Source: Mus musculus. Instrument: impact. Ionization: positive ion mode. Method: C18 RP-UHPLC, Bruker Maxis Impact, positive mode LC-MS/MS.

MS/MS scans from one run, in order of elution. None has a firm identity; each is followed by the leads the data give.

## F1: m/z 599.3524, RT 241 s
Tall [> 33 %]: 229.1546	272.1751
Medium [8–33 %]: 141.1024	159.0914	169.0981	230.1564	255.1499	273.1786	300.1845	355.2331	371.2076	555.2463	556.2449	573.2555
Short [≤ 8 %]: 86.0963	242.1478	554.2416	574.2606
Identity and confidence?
Low-mass fragments fit 159.0914 C10H11N2+, 86.0963 C5H12N+.

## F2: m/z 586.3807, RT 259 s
Tall [> 33 %]: 201.1243 [C9H17N2O3+]	229.1188 [C10H17N2O4+]	342.2038 [C16H28N3O5+]	355.2639
Medium [8–33 %]: 86.0968 [C5H12N+]	199.1790	202.1281	227.1749	229.1529	230.1221	245.1862 [C12H25N2O3+]	337.2567	343.2076	356.2665	373.2744 [C24H37O3+]	455.2898	462.2680 [C20H38N4O8+•]	550.2447
Annotation?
Ion formula probably C28H52N5O8+. Confidence 0.69.

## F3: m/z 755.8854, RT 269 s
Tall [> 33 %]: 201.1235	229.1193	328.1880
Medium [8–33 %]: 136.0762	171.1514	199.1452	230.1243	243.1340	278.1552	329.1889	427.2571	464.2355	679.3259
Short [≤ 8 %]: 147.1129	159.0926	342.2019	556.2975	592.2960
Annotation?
Unassigned.

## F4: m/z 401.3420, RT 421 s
Tall [> 33 %]: 137.0606 [C8H9O2+]
Medium [8–33 %]: 163.0760 [C10H11O2+]	177.0902	191.1096
Short [≤ 8 %]: 109.0650 [C7H9O+]	138.0637	151.0743	178.0941	357.2319
Annotation?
Ion formula probably C27H45O2+. The call may need more than this one scan. Confidence 0.63.
Possible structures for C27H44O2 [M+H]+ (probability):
  CC(=CCCC(C)CCCC1(C)CCc2cc(O)cc(C)c2O1)CCCC(C)C (0.19)
  C=C(CCCC(C)CCCC(C)CCCC(C)C)CCC1=CC(=O)C=C(C)C1=O (0.03)
  none of these (0.78)
